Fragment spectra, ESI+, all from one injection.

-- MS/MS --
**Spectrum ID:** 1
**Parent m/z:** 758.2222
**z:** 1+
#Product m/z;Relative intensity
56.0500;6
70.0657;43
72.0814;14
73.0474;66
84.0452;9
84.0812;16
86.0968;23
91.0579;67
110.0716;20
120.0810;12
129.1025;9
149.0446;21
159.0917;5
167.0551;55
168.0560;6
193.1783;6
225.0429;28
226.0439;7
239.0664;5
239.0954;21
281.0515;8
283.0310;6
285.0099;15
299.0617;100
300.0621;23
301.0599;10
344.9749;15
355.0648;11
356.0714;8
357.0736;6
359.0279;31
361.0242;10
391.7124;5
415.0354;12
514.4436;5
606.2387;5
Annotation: Reads as siloxane background ion. Elutes at 251 s.

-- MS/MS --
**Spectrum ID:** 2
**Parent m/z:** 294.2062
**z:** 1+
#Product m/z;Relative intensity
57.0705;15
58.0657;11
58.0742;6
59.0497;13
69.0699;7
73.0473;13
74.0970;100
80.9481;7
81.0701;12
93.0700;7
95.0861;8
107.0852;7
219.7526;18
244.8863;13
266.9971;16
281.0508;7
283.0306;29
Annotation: Likely formula C17H27NO3 ([M+H]+, ion C17H28NO3+). Elutes at 253 s.
Assigned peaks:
- 57.0705: C4H9+
- 58.0657: C3H8N+
- 59.0497: C3H7O+
- 69.0699: C5H9+
- 74.0970: C4H12N+
- 81.0701: C6H9+
- 93.0700: C7H9+
- 95.0861: C7H11+
- 107.0852: C8H11+

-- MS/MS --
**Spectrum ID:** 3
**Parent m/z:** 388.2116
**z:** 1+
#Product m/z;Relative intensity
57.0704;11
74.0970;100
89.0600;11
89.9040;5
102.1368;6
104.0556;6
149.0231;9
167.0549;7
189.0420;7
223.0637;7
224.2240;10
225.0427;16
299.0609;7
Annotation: Best ion formula, uncertain: C22H30NO5+. Elutes at 140 s.
Assigned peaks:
- 57.0704: C4H9+
- 149.0231: C8H5O3+

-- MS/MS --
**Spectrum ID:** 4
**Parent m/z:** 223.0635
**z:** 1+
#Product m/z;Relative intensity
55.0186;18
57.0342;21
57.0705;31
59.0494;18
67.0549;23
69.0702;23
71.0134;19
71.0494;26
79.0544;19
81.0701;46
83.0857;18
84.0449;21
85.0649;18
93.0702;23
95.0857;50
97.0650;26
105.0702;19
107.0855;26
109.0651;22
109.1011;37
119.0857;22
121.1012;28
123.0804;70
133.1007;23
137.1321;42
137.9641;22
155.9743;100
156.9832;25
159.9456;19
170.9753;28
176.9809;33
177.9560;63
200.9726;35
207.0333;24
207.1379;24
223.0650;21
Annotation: Small ions: 119.0857 C9H11+, 109.0651 C7H9O+, 107.0855 C8H11+, 105.0702 C8H9+, 97.0650 C6H9O+, 95.0857 C7H11+, 93.0702 C7H9+, 85.0649 C5H9O+, 84.0449 C4H6NO+, 83.0857 C6H11+, 81.0701 C6H9+, 79.0544 C6H7+, 71.0494 C4H7O+, 71.0134 C3H3O2+, 69.0702 C5H9+, 67.0549 C5H7+, 59.0494 C3H7O+, 57.0705 C4H9+. Possible markers: 84.0449 (glutamate or glutamine fragment). Elutes at 264 s.

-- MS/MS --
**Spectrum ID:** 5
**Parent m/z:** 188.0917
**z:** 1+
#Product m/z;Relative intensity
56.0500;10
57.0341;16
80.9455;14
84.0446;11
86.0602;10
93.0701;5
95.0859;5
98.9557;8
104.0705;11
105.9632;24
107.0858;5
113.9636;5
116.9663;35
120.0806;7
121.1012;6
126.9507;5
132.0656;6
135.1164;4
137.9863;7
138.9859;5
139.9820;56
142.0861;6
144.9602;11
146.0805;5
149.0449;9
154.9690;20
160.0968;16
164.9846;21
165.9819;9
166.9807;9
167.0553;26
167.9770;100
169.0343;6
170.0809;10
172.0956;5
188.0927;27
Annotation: Best ion formula, uncertain: C8H14NO4+. This spectrum alone may not be enough to confirm it. Much of the strong signal is not assigned to this ion. Elutes at 150 s.

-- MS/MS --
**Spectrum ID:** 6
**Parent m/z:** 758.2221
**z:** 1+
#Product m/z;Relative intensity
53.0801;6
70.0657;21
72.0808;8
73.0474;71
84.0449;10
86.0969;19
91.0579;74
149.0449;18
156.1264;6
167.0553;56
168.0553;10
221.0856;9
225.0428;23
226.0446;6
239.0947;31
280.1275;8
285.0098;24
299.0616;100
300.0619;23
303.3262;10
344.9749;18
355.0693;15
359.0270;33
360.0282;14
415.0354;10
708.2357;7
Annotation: Reads as siloxane background ion. Elutes at 118 s.

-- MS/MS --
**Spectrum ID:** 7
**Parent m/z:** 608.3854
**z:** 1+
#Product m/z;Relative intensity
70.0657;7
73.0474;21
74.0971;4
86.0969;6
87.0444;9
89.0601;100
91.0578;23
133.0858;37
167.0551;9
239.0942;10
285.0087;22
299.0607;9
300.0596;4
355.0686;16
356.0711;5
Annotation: [M+NH4]+ of C26H54O14; best candidate, uncertain: HO-PEG13-OH, OCCOCCOCCOCCOCCOCCOCCOCCOCCOCCOCCOCCOCCO. Likely class: Organooxygen compounds. Elutes at 173 s.
Possible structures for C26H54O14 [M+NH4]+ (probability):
- HO-PEG13-OH, OCCOCCOCCOCCOCCOCCOCCOCCOCCOCCOCCOCCOCCO (0.64)
- something else (0.36)
Assigned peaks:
- 87.0444: C4H7O2+
- 89.0601: C4H9O2+
- 133.0858: C6H13O3+
- 167.0551: C5H11O6+
- 239.0942: C15H13NO2+•
- 299.0607: C9H15O11+

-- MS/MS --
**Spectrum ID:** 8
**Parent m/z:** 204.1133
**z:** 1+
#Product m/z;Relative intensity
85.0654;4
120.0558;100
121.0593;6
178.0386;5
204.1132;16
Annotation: Likely formula C11H13N3O ([M+H]+, ion C11H14N3O+). Elutes at 227 s.
Assigned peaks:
- 85.0654: C5H9O+
- 120.0558: C6H6N3+ loss of C5H8O
- 204.1132: C11H14N3O+ precursor

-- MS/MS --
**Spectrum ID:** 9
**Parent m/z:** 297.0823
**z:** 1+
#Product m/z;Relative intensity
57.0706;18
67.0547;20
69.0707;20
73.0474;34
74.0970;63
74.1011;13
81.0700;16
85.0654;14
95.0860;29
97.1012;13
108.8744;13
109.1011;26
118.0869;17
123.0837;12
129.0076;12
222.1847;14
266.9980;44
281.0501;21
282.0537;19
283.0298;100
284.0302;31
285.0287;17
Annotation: Small ions: 118.0869 C5H12NO2+, 95.0860 C7H11+, 85.0654 C5H9O+, 81.0700 C6H9+, 74.0970 C4H12N+, 67.0547 C5H7+. Elutes at 158 s.

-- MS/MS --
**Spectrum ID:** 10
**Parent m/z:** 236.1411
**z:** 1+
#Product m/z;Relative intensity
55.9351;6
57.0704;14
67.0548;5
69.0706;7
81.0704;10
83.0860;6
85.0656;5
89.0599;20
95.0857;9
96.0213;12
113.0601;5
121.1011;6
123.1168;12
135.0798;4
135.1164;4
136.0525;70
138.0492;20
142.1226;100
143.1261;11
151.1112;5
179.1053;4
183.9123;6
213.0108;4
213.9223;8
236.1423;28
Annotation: Best ion formula, uncertain: C11H23ClNO2+. A better scan would help confirm this. Elutes at 252 s.
Possible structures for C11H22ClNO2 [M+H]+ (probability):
- CC1(C)CC(O)CC(C)(C)N1OCCCl (in silico) (0.12)
- something else (0.88)
Assigned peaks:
- 57.0704: C4H9+
- 67.0548: C5H7+
- 69.0706: C5H9+
- 81.0704: C6H9+
- 83.0860: C6H11+
- 85.0656: C5H9O+
- 95.0857: C7H11+
- 96.0213: C2H7ClNO+
- 113.0601: C6H9O2+
- 121.1011: C9H13+
- 123.1168: C9H15+
- 135.1164: C10H15+
- 136.0525: C5H11ClNO+
- 142.1226: C8H16NO+ loss of C3H7ClO
- 236.1423: C11H23ClNO2+ precursor

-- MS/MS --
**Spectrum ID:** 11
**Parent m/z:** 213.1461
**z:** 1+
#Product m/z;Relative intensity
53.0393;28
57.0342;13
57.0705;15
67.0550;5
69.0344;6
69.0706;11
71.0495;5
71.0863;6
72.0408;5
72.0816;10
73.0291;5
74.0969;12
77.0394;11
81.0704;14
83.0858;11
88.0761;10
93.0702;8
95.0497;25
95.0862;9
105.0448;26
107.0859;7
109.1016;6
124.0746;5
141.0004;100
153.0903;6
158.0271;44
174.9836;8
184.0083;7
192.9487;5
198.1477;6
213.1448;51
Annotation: Small ions: 74.0969 C4H12N+. Elutes at 251 s.

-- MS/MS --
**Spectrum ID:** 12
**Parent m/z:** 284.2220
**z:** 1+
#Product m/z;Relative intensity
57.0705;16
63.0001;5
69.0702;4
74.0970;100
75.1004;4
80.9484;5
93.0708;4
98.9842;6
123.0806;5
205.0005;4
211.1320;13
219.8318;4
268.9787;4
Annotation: Ion formula C16H30NO3+; adduct and structure open. A better scan would help confirm this. Elutes at 260 s.
Assigned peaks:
- 57.0705: C4H9+
- 69.0702: C5H9+
- 93.0708: C7H9+
- 123.0806: C8H11O+

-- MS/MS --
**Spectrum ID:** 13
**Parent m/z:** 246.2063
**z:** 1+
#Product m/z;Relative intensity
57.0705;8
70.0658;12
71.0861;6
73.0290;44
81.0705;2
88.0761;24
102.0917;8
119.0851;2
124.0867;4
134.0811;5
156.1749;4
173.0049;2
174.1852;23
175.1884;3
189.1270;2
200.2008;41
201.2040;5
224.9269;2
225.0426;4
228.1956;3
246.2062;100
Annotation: Best ion formula, uncertain: C13H28NO3+. Elutes at 246 s.
Assigned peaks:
- 57.0705: C4H9+
- 70.0658: C4H8N+
- 71.0861: C5H11+
- 73.0290: C3H5O2+
- 81.0705: C6H9+
- 88.0761: C4H10NO+
- 102.0917: C5H12NO+
- 119.0851: C9H11+
- 134.0811: C5H12NO3+
- 156.1749: C10H22N+ loss of C3H6O3
- 174.1852: C10H24NO+ loss of C3H4O2
- 200.2008: C12H26NO+ loss of CH2O2
- 228.1956: C13H26NO2+ loss of H2O
- 246.2062: C13H28NO3+ precursor

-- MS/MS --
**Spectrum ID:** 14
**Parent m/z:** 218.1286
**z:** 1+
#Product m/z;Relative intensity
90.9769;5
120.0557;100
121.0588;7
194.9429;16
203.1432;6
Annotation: Best ion formula, uncertain: C12H16N3O+. Elutes at 264 s.
Assigned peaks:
- 120.0557: C6H6N3+ loss of C6H10O

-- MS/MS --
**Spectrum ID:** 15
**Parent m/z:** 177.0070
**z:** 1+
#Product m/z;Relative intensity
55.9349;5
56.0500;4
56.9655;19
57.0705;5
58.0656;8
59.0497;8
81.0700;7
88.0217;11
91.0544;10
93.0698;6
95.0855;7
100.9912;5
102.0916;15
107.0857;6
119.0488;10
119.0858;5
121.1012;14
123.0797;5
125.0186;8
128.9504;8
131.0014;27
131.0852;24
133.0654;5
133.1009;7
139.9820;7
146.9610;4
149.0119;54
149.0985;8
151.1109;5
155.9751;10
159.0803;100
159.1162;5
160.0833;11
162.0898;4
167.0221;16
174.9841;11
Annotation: Precursor loses CO to 149.0119, CH2O2 to 131.0014. Elutes at 257 s.

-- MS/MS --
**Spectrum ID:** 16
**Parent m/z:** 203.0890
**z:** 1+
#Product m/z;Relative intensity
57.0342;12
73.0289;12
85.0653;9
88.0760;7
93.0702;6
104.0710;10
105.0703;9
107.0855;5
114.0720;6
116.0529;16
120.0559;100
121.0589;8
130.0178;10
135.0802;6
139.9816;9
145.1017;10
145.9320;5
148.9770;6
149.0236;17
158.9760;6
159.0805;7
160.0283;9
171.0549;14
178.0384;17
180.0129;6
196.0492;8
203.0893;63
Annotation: Small ions: 145.1017 C11H13+, 120.0559 C6H6N3+, 105.0703 C8H9+, 93.0702 C7H9+. Elutes at 229 s.

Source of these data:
Source given for the study: environmental samples
Acquired on: Q Exactive HF
Preparation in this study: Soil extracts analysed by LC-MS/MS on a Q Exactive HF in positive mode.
Method: positive mode LC-MS/MS, Q Exactive HF
Material: forest soil
Setting: forest
Study: Tuebingen Forest Soil Meta-Metabolome
